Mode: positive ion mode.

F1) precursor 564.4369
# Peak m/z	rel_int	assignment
564.4373	491	C30H63NO6P+ precursor
562.4274	47
240.0992	47	C8H19NO5P+
185.0761	54
184.0729	888
181.0279	41
126.0015	53
124.9999	242	C2H6O4P+
104.1076	1000	C5H14NO+
86.0968	58	C5H12N+
Identity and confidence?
Tentatively the lipid LPC O-22:1 (C30H62NO6P, [M+H]+). This scan alone may not settle the call. Estimated probability 0.54. Retention time: 8.5 min.

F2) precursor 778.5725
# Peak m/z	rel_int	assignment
774.6245	42
723.4951	46
721.4877	69
599.4985	91
591.5573	47
418.3043	40
387.2929	78
385.2737	51	C25H37O3+
361.2723	144	C23H37O3+
337.2728	65	C21H37O3+
185.0771	140
184.0721	1000
164.0143	74
146.9803	70
What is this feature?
Likely formula C45H80NO7P ([M+H]+, ion C45H81NO7P+). Class: Glycerophospholipids. Estimated probability 0.82. Retention time: 8.5 min.

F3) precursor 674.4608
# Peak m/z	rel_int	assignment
583.3641	42
545.3092	94	C31H45O8+
528.3237	100
527.2992	367
490.2469	69
489.2491	142	C27H37O8+
484.1453	48
472.2411	74
471.2448	225
434.1885	154
433.1841	315	C23H29O8+
416.1751	193
415.1756	287
380.2431	56	C21H34NO5+
379.2531	96
377.1917	44
324.1918	158	C18H28O5+•
323.2409	53	C16H35O6+
323.1849	1000	C18H27O5+
313.2700	79
268.1287	148
267.1217	952	C14H19O5+
260.1762	58
184.0725	196
163.1114	109	C11H15O+
149.0642	56
107.0474	62
101.0646	47
What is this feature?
[M+NH4]+ of C39H60O8, probably CC(C)(C)c1cc(CCC(=O)OCC(CO)(CO)COC(=O)CCc2cc(C(C)(C)C)c(O)c(C(C)(C)C)c2)cc(C(C)(C)C)c1O. Class: Benzene and substituted derivatives. Estimated probability 0.73. Retention time: 8.5 min.
Structure candidates for C39H60O8 [M+NH4]+, most likely first: 73% CC(C)(C)c1cc(CCC(=O)OCC(CO)(CO)COC(=O)CCc2cc(C(C)(C)C)c(O)c(C(C)(C)C)c2)cc(C(C)(C)C)c1O; 27% none of these

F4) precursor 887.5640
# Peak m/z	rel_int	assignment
849.6838	54
814.1298	47
671.4941	53
631.5488	84	C37H75O7+
630.5503	188
629.5489	318	C41H73O4+
628.5449	471
627.5853	123
627.5328	1000	C41H71O4+
606.5659	64
603.5190	47	C35H71O7+
587.4279	48
573.2069	48
422.2972	47
359.2530	48
343.3338	48
341.3021	326
283.0219	242	C8H12O9P+
269.2200	50
267.2717	48
199.1783	58
197.1284	52
190.1293	46
184.0728	87
171.1166	74	C13H15+
162.1318	56
151.1510	60
93.0723	64
What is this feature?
Tentatively the lipid PI 38:4 (C47H83O13P, [M+H]+). Estimated probability 0.52. Retention time: 8.6 min.

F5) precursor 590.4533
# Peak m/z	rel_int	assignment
590.4507	554	C32H65NO6P+ precursor
588.4343	133
587.5508	52
528.3522	43
240.0987	78	C8H19NO5P+
187.1132	47
185.0790	62
184.0727	963
181.0238	107
151.0728	40
124.9998	180	C2H6O4P+
105.1115	75
104.1316	44
104.1075	1000	C5H14NO+
98.9833	54	H4O4P+
86.0982	103
Which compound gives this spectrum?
Tentatively the lipid LPC O-24:2 (C32H64NO6P, [M+H]+). This scan alone may not settle the call. Estimated probability 0.54. Retention time: 8.7 min.

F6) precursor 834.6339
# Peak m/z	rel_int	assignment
834.6449	135	C49H89NO7P+ precursor
831.6871	87
777.5966	148
776.5953	122	C46H83NO6P+ (C3H6O lost)
748.5072	100
747.4921	231
653.6049	165
653.5636	120
652.5984	241
651.5320	154
578.5226	98
509.2790	88
474.3690	303	C26H53NO4P+
363.2882	115	C23H39O3+
362.2802	249	C19H41NO3P+
361.2741	365	C23H37O3+
341.3067	119	C24H39N+•
285.2533	86
241.1637	80
208.0032	164
203.1794	163	C15H23+
201.0691	80	C16H9+
185.0761	254
184.0734	1000
148.1190	80
146.9793	120
131.0886	80
86.0942	84
What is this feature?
Tentative composition C49H89NO7P+. Estimated probability 0.58. Retention time: 8.7 min.

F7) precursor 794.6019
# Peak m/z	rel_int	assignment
794.6016	181	C44H86NNaO7P+ precursor
737.5374	54
736.5309	119
735.5255	152	C41H77NaO7P+ (C3H9N lost)
733.5172	46
655.5632	91
607.5582	153
606.5521	473
605.5463	359	C37H74NaO4+
589.5557	52	C39H73O3+
353.2892	41
342.3071	42
340.2894	41
185.0760	100
184.0733	1000
What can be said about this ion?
Tentative composition C44H86NNaO7P+. Class: Glycerophospholipids. Estimated probability 0.51. Retention time: 8.8 min.

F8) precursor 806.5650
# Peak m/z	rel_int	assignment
806.5760	43	C46H81NO8P+ precursor
751.5245	48	C43H76O8P+ (C3H5N lost)
626.5095	52	C33H73NO7P+
625.5131	84	C34H74O7P+
603.5378	49
464.4450	161	C30H58NO2+
361.2716	50	C23H37O3+
337.2736	43	C21H37O3+
264.2675	239	C18H34N+
207.9970	57
186.0766	56
185.0776	114
184.0725	1000
146.9806	85
What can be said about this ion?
Tentative composition C46H81NO8P+. Estimated probability 0.64. Retention time: 8.9 min.

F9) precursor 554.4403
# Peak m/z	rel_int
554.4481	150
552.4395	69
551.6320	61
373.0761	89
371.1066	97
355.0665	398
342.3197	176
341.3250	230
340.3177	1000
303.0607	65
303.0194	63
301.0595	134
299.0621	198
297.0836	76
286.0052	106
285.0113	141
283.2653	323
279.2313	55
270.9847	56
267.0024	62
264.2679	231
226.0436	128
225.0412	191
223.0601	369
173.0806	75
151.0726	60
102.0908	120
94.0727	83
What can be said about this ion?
Composition C32H60NO6+; not identified further. This scan alone may not settle the call. Retention time: 8.9 min.

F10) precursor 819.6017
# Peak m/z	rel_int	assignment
763.5583	48
762.5465	45
761.5386	50
759.5294	69	C45H76O7P+ (C2H8N2 lost)
186.0818	52
185.0757	176
184.0732	1000
What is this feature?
Tentatively the lipid SM 42:7;O3 (C47H83N2O7P, [M+H]+). Estimated probability 0.65. Retention time: 8.9 min.

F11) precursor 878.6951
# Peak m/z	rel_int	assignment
878.6998	190	C52H97NO7P+ precursor
876.6760	112
819.6224	99	C49H88O7P+ (C3H9N lost)
818.6215	51
817.6045	78
314.2693	46	C18H36NO3+
185.0756	97
184.0729	1000
What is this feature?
Likely formula C52H96NO7P ([M+H]+, ion C52H97NO7P+). This scan alone may not settle the call. Estimated probability 0.70. Retention time: 8.9 min.

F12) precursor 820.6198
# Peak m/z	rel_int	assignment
820.6135	111	C48H87NO7P+ precursor
818.6046	60
763.5551	76
759.5355	54
186.0764	67
185.0779	79
184.0733	1000
146.9829	61	C4H4O4P+
Best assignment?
Probably PC O-40:6, C48H86NO7P, as [M+H]+. Estimated probability 0.82. Retention time: 9.0 min.

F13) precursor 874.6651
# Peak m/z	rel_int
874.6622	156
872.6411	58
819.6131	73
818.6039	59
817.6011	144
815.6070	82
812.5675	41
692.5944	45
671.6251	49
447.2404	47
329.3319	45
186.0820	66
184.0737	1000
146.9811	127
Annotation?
Probably PC O-44:7, C52H92NO7P, as [M+H]+. Estimated probability 0.74. Retention time: 9.0 min.

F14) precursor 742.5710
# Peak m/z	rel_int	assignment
742.5682	102
684.5026	51
683.4949	133
604.5400	43
603.5341	132	C39H71O4+
537.5184	47
184.0729	1000
146.9819	41
Annotation?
Probably PC O-34:3, C42H80NO7P, as [M+H]+. Estimated probability 0.77. Retention time: 9.1 min.

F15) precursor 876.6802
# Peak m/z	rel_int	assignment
876.6781	469	C52H95NO7P+ precursor
874.6678	198
820.6313	76
819.6234	195	C49H88O7P+ (C3H7N lost)
818.6162	150
817.6109	301	C49H86O7P+ (C3H9N lost)
816.5948	60
815.5942	73
692.6121	42
672.6448	53	C48H82N+
671.6296	60	C45H83O3+
185.0741	55
184.0722	1000
146.9804	146
Annotation?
Tentatively the lipid PC O-44:6 (C52H94NO7P, [M+H]+). This scan alone may not settle the call. Estimated probability 0.69. Retention time: 9.1 min.

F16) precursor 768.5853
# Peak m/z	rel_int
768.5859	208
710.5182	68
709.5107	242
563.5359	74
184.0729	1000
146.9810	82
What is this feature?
Likely formula C44H82NO7P ([M+H]+, ion C44H83NO7P+). This scan alone may not settle the call. Estimated probability 0.71. Retention time: 9.1 min.

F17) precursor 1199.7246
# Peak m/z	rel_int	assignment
878.6935	50
837.6511	46
834.6351	75
811.5917	44	C46H83O11+
810.6062	107	C46H84NO10+
794.5898	42
788.6179	40
783.5588	44
768.6226	73
528.1976	155
510.4863	46	C32H64NO3+
493.3688	65
492.4836	64
368.1575	42
367.1417	133
366.1388	1000	C14H24NO10+
291.2639	45	C15H35N2O3+
205.0868	49
204.0919	46
138.0578	59
Best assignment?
Likely formula C58H106N2O23 ([M+H]+, ion C58H107N2O23+). Estimated probability 0.74. Retention time: 9.1 min.
Structure candidates for C58H106N2O23 [M+H]+, most likely first: 10% GA1 d18:1/14:0, CCCCCCCCCCCCCC=CC(O)C(COC1OC(CO)C(OC2OC(CO)C(OC3OC(CO)C(O)C(OC4OC(CO)C(O)C(O)C4O)C3NC(C)=O)C(O)C2O)C(O)C1O)NC(=O)CCCCCCCCCCCCC; 8% GA1 d18:0/36:5, CCCCC=CCCCCCCCC(=O)NC(COC1OC(CO)C(OC2OC(CO)C(OC3OC(CO)C(O)C(OC4OC(CO)C(O)C(O)C4O)C3NC(C)=O)C(O)C2O)C(O)C1O)C(O)CCCCCCCCCCCCCCC; 5% Gb4Cer d18:0/14:1, CCCCC=CCCCCCCCC(=O)NC(COC1OC(CO)C(OC2OC(CO)C(OC3OC(CO)C(O)C(OC4OC(CO)C(O)C(O)C4NC(C)=O)C3O)C(O)C2O)C(O)C1O)C(O)CCCCCCCCCCCCCCC; 5% GA1 d20:1/12:0, CCCCCCCCCCCCCCCC=CC(O)C(COC1OC(CO)C(OC2OC(CO)C(OC3OC(CO)C(O)C(OC4OC(CO)C(O)C(O)C4O)C3NC(C)=O)C(O)C2O)C(O)C1O)NC(=O)CCCCCCCCCCC; 5% Gb4Cer d18:1/14:0, CCCCCCCCCCCCCC=CC(O)C(COC1OC(CO)C(OC2OC(CO)C(OC3OC(CO)C(O)C(OC4OC(CO)C(O)C(O)C4NC(C)=O)C3O)C(O)C2O)C(O)C1O)NC(=O)CCCCCCCCCCCCC; 67% none of these

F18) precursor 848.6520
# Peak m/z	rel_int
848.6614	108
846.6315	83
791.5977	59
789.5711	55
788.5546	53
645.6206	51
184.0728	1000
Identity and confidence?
Tentatively the lipid PC O-42:6 (C50H90NO7P, [M+H]+). This scan alone may not settle the call. Estimated probability 0.67. Retention time: 9.1 min.

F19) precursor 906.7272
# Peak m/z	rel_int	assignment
906.7302	125	C54H101NO7P+ precursor
904.7133	88
901.6699	46
846.6657	50
845.5400	42
787.6147	56
781.6044	46
730.5454	43
725.5351	48
633.5109	46
631.5536	59
630.8444	54
630.5493	149
629.5470	239	C41H73O4+
628.5339	54
627.5374	220
341.2985	100
324.9993	47
322.0160	41
286.9827	46
283.0224	134
247.1658	47
184.0738	1000
What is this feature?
Tentatively the lipid PC O-46:5 (C54H100NO7P, [M+H]+). Estimated probability 0.58. Retention time: 9.2 min.

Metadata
Sample origin: Homo sapiens
Mass spectrometer: maXis
Preparation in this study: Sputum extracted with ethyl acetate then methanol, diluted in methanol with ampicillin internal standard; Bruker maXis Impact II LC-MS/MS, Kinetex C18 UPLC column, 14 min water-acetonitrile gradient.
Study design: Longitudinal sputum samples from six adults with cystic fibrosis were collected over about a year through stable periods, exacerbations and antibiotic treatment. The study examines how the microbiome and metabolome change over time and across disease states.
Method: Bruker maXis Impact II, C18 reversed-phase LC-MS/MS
Extract: ethyl acetate and methanol
Material: sputum
Clinical group: cystic fibrosis
Study: Longitudinal CF Sputum Samples
Accession: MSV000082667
